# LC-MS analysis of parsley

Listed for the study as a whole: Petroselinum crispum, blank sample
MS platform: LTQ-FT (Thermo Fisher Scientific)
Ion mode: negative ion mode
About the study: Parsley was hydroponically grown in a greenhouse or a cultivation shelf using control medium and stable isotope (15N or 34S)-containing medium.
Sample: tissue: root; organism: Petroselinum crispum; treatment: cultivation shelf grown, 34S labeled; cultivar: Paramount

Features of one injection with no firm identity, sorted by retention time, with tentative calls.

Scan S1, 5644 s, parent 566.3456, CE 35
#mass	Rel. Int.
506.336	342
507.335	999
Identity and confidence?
Tentative composition C27H53NO9P-. Confidence 0.52.

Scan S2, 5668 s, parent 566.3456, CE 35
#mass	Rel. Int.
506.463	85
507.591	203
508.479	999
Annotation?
Tentative composition C27H53NO9P-. A better scan would help confirm this. Much of the strong signal is not assigned to this ion.

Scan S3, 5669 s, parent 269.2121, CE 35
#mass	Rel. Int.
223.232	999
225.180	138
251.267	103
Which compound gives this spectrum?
Tentative composition C16H29O3-. A better scan would help confirm this. Much of the strong signal is not assigned to this ion.

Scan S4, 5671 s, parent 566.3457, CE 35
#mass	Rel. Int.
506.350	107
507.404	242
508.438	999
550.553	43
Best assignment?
Tentative composition C27H53NO9P-. A better scan would help confirm this. Much of the strong signal is not assigned to this ion.

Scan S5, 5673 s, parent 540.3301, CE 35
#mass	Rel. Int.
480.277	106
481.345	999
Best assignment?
Tentative composition C25H51NO9P-. A better scan would help confirm this. Much of the strong signal is not assigned to this ion.

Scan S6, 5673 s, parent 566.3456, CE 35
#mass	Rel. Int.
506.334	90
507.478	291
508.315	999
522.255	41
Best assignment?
Tentative composition C27H53NO9P-. Confidence 0.59.

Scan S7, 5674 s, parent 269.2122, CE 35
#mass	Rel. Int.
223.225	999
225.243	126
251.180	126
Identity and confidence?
Tentative composition C16H29O3-. Much of the strong signal is not assigned to this ion.

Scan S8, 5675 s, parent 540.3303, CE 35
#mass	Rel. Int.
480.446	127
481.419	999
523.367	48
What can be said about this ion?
Tentative composition C25H51NO9P-. Much of the strong signal is not assigned to this ion.

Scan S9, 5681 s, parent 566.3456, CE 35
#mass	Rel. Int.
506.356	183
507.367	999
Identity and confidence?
Tentative composition C27H53NO9P-. A better scan would help confirm this. Much of the strong signal is not assigned to this ion.

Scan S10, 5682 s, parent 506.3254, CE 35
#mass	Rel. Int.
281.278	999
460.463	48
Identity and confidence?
Tentative composition C25H49NO7P-. Another ion of the same compound would help confirm this.

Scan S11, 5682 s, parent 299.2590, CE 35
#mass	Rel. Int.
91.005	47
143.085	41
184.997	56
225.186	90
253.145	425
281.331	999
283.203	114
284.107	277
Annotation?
Tentative composition C18H35O3-. Much of the strong signal is not assigned to this ion.

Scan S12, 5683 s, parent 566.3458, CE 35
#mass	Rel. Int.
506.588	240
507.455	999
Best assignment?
Tentative composition C27H53NO9P-. A better scan would help confirm this. Much of the strong signal is not assigned to this ion.

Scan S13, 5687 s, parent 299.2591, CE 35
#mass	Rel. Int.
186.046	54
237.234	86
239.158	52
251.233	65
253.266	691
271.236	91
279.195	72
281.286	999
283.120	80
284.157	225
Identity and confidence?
Tentative composition C18H35O3-. Much of the strong signal is not assigned to this ion.

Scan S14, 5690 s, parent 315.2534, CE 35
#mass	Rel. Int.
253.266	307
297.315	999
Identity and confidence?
Tentative composition C18H35O4-. Much of the strong signal is not assigned to this ion.

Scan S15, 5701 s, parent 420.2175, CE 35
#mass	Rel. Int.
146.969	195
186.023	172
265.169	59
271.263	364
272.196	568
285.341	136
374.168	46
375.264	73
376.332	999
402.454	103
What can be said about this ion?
Tentative composition C26H30NO4-. A better scan would help confirm this. Much of the strong signal is not assigned to this ion.
